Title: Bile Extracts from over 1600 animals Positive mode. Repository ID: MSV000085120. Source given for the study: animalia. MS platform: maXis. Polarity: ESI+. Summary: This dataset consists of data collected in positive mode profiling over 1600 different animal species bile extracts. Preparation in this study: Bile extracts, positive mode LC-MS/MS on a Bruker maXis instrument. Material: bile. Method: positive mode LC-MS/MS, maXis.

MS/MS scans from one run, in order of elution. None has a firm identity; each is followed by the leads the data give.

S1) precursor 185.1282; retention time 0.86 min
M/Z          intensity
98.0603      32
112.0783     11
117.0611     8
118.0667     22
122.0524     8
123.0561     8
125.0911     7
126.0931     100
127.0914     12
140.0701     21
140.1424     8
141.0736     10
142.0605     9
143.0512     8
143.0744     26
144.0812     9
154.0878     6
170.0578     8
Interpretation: Ion formula probably C9H17N2O2+. Some main peaks are unassigned, so the spectrum may be mixed.

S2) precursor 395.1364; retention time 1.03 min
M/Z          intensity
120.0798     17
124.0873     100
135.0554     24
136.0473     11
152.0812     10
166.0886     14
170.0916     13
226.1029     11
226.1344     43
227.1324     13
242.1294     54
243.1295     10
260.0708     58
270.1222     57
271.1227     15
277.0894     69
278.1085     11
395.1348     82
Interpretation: Low-mass fragments fit 120.0798 C8H10N+. Formula: undetermined. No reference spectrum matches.

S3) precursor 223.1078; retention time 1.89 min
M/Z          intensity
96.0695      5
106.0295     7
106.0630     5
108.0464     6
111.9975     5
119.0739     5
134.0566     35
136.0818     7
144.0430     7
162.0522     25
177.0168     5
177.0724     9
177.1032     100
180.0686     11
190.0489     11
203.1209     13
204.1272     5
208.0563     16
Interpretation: Ion formula probably C11H15N2O3+. This ion alone may not settle the call. Some main peaks are unassigned, so the spectrum may be mixed.

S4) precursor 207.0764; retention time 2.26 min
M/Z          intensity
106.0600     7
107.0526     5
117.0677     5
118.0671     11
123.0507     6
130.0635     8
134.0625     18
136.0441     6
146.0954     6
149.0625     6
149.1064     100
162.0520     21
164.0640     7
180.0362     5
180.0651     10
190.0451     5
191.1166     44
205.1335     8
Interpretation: Ion formula probably C10H11N2O3+. This ion alone may not settle the call. Some main peaks are unassigned, so the spectrum may be mixed.

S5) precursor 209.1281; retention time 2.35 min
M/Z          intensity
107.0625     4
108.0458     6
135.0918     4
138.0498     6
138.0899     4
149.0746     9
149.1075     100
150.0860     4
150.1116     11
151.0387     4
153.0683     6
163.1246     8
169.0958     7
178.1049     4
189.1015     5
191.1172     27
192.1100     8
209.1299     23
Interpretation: Ion formula probably C11H17N2O2+. The call may need more than this one scan.
Peak formulas, by exact mass: 135.0918 = C8H11N2+ (loss of C3H6O2) | 149.1075 = C9H13N2+ (loss of C2H4O2) | 169.0958 = C8H13N2O2+ (loss of C3H4) | 191.1172 = C11H15N2O+ (loss of H2O) | 209.1299 = C11H17N2O2+ precursor

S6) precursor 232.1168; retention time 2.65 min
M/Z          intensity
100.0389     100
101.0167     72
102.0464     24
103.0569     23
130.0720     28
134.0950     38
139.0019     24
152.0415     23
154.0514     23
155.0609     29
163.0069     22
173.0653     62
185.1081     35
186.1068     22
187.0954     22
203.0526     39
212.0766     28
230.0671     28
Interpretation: Neutral losses: CH3NO to 187.0954. Low-mass fragments fit 100.0389 C4H6NO2+. Formula: undetermined. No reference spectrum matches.

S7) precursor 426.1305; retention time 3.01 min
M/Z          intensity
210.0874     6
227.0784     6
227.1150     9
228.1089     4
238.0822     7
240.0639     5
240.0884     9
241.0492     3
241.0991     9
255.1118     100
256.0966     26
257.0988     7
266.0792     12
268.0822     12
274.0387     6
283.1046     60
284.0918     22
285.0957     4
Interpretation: Candidate ion formulas, none certain: C18H24N3O7S+ (score 0.11, explains 100%). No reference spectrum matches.

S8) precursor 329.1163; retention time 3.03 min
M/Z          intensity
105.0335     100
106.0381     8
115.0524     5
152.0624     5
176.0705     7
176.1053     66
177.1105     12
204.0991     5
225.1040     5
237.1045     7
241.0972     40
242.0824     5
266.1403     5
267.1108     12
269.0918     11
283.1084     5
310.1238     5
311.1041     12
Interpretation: Likely formula C14H20N2O5S ([M+H]+, ion C14H21N2O5S+).
Peak formulas, by exact mass: 105.0335 = C7H5O+ | 176.0705 = C10H10NO2+ | 176.1053 = C11H14NO+ | 225.1040 = C11H17N2OS+ | 237.1045 = C12H17N2OS+ (loss of C2H4O4) | 241.0972 = C14H13N2O2+ (loss of H8O3S) | 242.0824 = C11H16NO3S+ (loss of C3H5NO2) | 283.1084 = C13H19N2O3S+ (loss of CH2O2) | 311.1041 = C14H19N2O4S+ (loss of H2O)

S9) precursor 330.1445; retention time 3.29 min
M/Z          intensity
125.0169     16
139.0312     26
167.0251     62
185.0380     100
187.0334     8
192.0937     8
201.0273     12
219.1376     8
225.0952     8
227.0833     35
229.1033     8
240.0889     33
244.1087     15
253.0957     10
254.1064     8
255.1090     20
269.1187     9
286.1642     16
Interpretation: Formula: undetermined. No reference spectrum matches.

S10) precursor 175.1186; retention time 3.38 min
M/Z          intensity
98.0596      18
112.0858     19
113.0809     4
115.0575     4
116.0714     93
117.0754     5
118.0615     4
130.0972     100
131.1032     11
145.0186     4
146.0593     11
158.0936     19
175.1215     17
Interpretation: [M+H]+ of C6H14N4O2; probably Arginine, NC(N)=NCCCC(N)C(=O)O or a near isomer. Likely class: Carboxylic acids and derivatives.
Candidates for C6H14N4O2 [M+H]+, with the chance of each: Arginine, NC(N)=NCCCC(N)C(=O)O, p=44% | other, p=56%
Peak formulas, by exact mass: 98.0596 = C5H8NO+ (loss of CH7N3O) | 112.0858 = C5H10N3+ (loss of CH5NO2) | 130.0972 = C5H12N3O+ (loss of CH3NO)

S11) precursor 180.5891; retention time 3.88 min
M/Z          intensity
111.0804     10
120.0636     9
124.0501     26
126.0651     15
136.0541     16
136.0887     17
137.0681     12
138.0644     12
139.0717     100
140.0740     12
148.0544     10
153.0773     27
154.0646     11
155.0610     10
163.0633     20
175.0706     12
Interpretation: Formula: undetermined. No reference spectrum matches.

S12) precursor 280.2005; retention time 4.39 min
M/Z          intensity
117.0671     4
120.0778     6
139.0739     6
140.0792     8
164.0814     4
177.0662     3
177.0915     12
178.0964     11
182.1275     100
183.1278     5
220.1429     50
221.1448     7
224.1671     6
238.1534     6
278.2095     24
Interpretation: Candidate ion formulas, none certain: C15H26N3O2+ (score 0.12, explains 45%). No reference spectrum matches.

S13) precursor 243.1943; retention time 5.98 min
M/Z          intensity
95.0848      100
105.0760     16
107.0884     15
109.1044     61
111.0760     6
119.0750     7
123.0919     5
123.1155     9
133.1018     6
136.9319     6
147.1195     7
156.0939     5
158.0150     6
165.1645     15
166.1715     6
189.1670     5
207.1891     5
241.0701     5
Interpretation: Ion formula C14H27O3+; adduct and structure open.

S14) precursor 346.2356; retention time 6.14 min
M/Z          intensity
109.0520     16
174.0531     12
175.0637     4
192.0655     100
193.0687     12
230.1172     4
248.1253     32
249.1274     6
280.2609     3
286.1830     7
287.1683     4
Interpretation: Ion formula probably C21H32NO3+.
Peak formulas, by exact mass: 109.0520 = C6H7NO+• | 174.0531 = C10H8NO2+ | 192.0655 = C10H10NO3+ | 248.1253 = C14H18NO3+ (loss of C7H14)

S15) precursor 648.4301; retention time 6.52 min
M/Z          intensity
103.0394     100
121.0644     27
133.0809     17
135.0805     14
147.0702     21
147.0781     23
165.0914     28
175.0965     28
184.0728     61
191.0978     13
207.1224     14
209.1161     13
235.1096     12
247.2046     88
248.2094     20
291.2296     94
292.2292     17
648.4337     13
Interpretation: Low-mass fragments fit 165.0914 C10H13O2+, 135.0805 C9H11O+, 103.0394 C4H7O3+. Formula: undetermined. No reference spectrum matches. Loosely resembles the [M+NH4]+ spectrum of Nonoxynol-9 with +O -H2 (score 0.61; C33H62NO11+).
